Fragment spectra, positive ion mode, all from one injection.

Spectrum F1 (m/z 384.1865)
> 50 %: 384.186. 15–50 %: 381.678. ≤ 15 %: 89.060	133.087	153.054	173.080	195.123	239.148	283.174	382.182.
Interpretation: Low-mass fragments fit 89.060 C4H9O2+. Often a marker: 89.060 (polyethylene glycol unit); isomers are possible. RT 173 s.

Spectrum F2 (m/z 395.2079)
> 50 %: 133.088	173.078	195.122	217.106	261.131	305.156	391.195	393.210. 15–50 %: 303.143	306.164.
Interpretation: Unknown. RT 176 s.

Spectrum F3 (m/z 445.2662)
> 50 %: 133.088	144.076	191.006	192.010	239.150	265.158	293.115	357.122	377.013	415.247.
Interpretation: Best ion formula, uncertain: C19H41O11+. This scan alone may not settle the call. Much of the strong signal is not assigned to this ion. RT 154 s.

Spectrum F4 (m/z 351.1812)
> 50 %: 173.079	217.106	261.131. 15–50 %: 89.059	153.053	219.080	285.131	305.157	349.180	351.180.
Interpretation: Best ion formula, uncertain: C19H27O6+. This spectrum alone may not be enough to confirm it. Much of the strong signal is not assigned to this ion. RT 170 s.

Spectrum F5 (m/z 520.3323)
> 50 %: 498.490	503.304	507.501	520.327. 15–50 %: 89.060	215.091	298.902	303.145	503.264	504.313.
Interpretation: Best ion formula, uncertain: C22H50NO12+. This scan alone may not settle the call. Much of the strong signal is not assigned to this ion. RT 169 s.

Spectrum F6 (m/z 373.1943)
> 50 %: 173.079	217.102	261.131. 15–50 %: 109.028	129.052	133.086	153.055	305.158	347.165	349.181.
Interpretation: No confident match or formula. RT 171 s.

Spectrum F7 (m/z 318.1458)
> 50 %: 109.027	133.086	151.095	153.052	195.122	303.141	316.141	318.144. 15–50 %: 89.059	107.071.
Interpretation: Low-mass fragments fit 89.059 C4H9O2+. Often a marker: 89.059 (polyethylene glycol unit); isomers are possible. RT 161 s.

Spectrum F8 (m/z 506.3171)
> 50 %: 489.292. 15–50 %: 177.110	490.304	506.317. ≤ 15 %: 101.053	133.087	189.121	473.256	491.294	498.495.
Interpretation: Likely formula C21H44O12 ([M+NH4]+, ion C21H48NO12+). Class: Glycerolipids. This scan alone may not settle the call. (p = 0.89). RT 158 s.
Peak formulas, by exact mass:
- 506.317 precursor
- 489.292 C21H45O12+ (loss of NH3)
- 177.110 C8H17O4+
- 133.087 C6H13O3+
Candidates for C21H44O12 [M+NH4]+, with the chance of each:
- 6% OCCOCCOCCOCCOCCOCC(O)COCCOCCOCCOCCO (in silico)
- 4% OCCOCCOCCOCCOCCOCCOCC(O)COCCOCCOCCO (in silico)
- 90% not listed

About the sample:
Species: Homo sapiens
MS platform: maXis
Method: C18 reverse phase, ESI positive, maXis
Clinical group: healthy
Extract: ethanol-water 1:1
Material: facial skin swab
Study: Shiseido skin samples
Accession: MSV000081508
